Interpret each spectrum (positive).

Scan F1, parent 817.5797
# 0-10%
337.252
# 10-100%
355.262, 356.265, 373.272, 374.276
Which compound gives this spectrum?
Ion formula C48H81O10+; adduct and structure open. This scan alone may not settle the call. Eluted at 324 s.

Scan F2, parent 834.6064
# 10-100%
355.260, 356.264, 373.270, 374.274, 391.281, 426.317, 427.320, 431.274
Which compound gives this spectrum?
Peaks explained: 431.274 C33H35+, 426.317 C31H40N+. Ion formula C48H84NO10+; adduct and structure open. Eluted at 325 s.

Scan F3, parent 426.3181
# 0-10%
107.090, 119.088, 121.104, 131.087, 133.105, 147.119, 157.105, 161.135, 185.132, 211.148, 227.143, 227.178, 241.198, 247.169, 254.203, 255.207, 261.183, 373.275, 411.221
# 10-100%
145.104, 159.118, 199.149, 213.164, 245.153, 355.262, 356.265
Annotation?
Ion formula C24H44NO5+; adduct and structure open. This scan alone may not settle the call. Eluted at 326 s.

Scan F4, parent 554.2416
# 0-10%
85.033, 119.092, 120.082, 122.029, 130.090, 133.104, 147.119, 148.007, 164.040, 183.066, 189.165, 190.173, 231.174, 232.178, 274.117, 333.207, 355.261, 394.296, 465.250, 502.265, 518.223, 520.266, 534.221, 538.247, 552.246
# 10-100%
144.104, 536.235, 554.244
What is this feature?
Precursor loses H2O to 536.235. By mass alone: 120.082 C8H10N+. Eluted at 331 s.

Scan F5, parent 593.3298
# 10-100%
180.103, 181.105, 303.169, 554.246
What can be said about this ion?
[M+H]+ of C33H44N4O6; best candidate, uncertain: Urobilinogen, CCC1=C(C)C(Cc2[nH]c(Cc3[nH]c(CC4NC(=O)C(C)=C4CC)c(C)c3CCC(=O)O)c(CCC(=O)O)c2C)NC1=O. Likely class: Tetrapyrroles and derivatives. Confidence 0.61. Eluted at 336 s.
Structure candidates for C33H44N4O6 [M+H]+, most likely first: Urobilinogen, CCC1=C(C)C(Cc2[nH]c(Cc3[nH]c(CC4NC(=O)C(C)=C4CC)c(C)c3CCC(=O)O)c(CCC(=O)O)c2C)NC1=O (61%) | CCC1=C(C)C(Cc2[nH]c(Cc3[nH]c(CC4NC(=O)C(CC)=C4C)c(C)c3CCC(=O)O)c(CCC(=O)O)c2C)NC1=O (6%) | not listed (33%)

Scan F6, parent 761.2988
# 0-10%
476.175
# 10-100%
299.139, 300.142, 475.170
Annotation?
[M+H]+ of C39H44N4O12; a weak lead is Bilirubin glucuronide, C=CC1=C(C)C(=Cc2[nH]c(Cc3[nH]c(C=C4NC(=O)C(C)=C4C=C)c(C)c3CCC(=O)O)c(CCC(=O)OC3OC(C(=O)O)C(O)C(O)C3O)c2C)NC1=O or something close to it. Confidence 0.53. Eluted at 341 s.
Structure candidates for C39H44N4O12 [M+H]+, most likely first: Bilirubin glucuronide, C=CC1=C(C)C(=Cc2[nH]c(Cc3[nH]c(C=C4NC(=O)C(C)=C4C=C)c(C)c3CCC(=O)O)c(CCC(=O)OC3OC(C(=O)O)C(O)C(O)C3O)c2C)NC1=O (23%) | mono(glucosyluronic acid)bilirubin, C=CC1=C(C)C(=Cc2[nH]c(Cc3[nH]c(C=C4NC(=O)C(C)=C4C=C)c(C)c3CCC(=O)OC3OC(C(=O)O)C(O)C(O)C3O)c(CCC(=O)O)c2C)NC1=O (21%) | C=CC1=C(C)C(=Cc2[nH]c(Cc3[nH]c(C=C4NC(=O)C(C)=C4C=C)c(C)c3CCC(=O)O)c(CCC(=O)OC3C(O)C(O)OC(C(=O)O)C3O)c2C)NC1=O (3%) | C=CC1=C(C)C(=Cc2[nH]c(Cc3[nH]c(C=C4NC(=O)C(C)=C4C=C)c(C)c3CCC(=O)O)c(CCC(=O)OC3C(O)OC(C(=O)O)C(O)C3O)c2C)NC1=O (3%) | not listed (50%)

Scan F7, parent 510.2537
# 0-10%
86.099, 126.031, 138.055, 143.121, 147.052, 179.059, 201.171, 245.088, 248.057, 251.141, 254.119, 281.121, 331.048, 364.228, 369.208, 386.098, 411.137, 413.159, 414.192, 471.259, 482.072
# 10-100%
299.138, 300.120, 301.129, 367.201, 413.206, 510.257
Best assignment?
Tentative composition C26H37N3NaO6+. Another ion of the same compound would help confirm this. Confidence 0.76. Eluted at 341 s.

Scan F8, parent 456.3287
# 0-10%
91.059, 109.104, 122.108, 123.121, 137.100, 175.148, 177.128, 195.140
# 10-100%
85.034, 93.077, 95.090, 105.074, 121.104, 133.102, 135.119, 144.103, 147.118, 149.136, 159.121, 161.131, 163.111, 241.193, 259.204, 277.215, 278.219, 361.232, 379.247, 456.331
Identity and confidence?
Tentative composition C25H46NO6+. This scan alone may not settle the call. Some main peaks are unassigned, so the spectrum may be mixed. Eluted at 345 s.

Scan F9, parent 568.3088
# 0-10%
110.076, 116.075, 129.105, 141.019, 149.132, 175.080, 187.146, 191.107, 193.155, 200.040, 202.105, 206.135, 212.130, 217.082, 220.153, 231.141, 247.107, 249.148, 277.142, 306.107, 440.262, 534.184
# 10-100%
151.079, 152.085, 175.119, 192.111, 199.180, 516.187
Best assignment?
Ion formula C29H46NO10+; adduct and structure open. This scan alone may not settle the call. Some main peaks are unassigned, so the spectrum may be mixed. Eluted at 346 s.

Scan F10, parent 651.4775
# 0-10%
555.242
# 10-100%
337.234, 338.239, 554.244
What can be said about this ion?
Ion formula C36H68NaO8+; adduct and structure open. Another ion of the same compound would help confirm this. Eluted at 349 s.

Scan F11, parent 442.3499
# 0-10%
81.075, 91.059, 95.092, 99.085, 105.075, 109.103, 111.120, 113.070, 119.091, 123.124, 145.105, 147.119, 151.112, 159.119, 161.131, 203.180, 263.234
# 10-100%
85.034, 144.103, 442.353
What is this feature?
Assigned ions: 203.180 C15H23+, 151.112 C10H15O+, 144.103 C7H14NO2+. Tentative composition C25H48NO5+. Some main peaks are unassigned, so the spectrum may be mixed. Eluted at 354 s.

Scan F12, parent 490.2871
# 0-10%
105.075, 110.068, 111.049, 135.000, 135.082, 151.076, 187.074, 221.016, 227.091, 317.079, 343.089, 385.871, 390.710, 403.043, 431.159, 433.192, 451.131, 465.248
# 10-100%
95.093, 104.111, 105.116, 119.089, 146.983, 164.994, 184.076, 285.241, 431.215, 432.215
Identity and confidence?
Fragment formulas: 184.076 C12H10NO+, 164.994 C2H7NaO5P+, 151.076 C9H11O2+, 146.983 C2H5NaO4P+. Ion formula C22H46NNaO7P+; adduct and structure open. Eluted at 361 s.

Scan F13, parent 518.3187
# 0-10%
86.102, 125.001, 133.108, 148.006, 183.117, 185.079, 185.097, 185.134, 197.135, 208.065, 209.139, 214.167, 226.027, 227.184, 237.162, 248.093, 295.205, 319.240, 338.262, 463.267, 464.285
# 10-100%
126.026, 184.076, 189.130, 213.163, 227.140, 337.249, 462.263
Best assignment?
Precursor loses C4H8 to 462.263. Tentative composition C26H49NO7P+. This scan alone may not settle the call. Confidence 0.87. Eluted at 361 s.

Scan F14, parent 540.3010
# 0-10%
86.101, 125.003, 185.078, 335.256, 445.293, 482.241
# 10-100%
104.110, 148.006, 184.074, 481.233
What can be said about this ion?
Precursor loses C3H9N to 481.233. Fragments: 481.233 C23H39NaO7P+, 335.256 C19H36NaO3+. Tentative composition C26H48NNaO7P+. Confidence 0.63. Eluted at 367 s.

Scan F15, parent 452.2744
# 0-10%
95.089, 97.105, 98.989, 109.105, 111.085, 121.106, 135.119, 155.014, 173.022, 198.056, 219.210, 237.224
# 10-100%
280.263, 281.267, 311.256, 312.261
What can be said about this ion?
Ion formula C21H43NO7P+; adduct and structure open. This scan alone may not settle the call. Eluted at 368 s.

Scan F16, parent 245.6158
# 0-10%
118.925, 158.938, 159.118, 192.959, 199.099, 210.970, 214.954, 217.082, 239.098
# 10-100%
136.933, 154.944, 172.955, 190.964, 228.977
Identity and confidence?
Likely inorganic or metal-containing ion. Confidence 0.80. Eluted at 368 s.

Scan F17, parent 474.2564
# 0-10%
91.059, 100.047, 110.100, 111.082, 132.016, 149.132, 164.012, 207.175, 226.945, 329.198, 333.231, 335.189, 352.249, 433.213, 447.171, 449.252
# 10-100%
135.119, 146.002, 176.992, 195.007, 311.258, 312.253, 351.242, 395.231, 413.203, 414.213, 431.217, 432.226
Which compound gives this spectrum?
Fragments: 431.217 C19H37NaO7P+, 311.258 C17H36NaO3+, 207.175 C14H23O+. Tentative composition C21H42NNaO7P+. Likely class: Glycerophospholipids. Confidence 0.76. Eluted at 368 s.

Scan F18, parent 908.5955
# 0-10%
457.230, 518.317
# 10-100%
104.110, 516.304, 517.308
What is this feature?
Tentative composition C50H87NO11P+. This scan alone may not settle the call. Confidence 0.68. Eluted at 371 s.

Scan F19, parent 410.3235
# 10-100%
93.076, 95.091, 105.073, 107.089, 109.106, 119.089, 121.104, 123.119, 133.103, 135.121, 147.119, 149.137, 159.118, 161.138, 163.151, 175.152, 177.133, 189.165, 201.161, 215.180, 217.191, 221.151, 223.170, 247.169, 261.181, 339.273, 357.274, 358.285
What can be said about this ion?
Main product ions: 215.180 C16H23+, 189.165 C14H21+, 133.103 C10H13+. Ion formula C24H44NO4+; adduct and structure open. Some main peaks are unassigned, so the spectrum may be mixed. Eluted at 371 s.

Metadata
Source: Mus musculus
MS platform: maXis 4G
Study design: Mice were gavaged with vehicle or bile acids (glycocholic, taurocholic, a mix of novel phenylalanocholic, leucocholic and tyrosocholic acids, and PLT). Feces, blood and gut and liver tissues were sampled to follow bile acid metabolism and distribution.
Run details: extract: methanol-water (7:3); material: ileum; treatment: PLT bile acid gavage
Project: Bile acids gavage experiment
Keywords: bile acids, mice
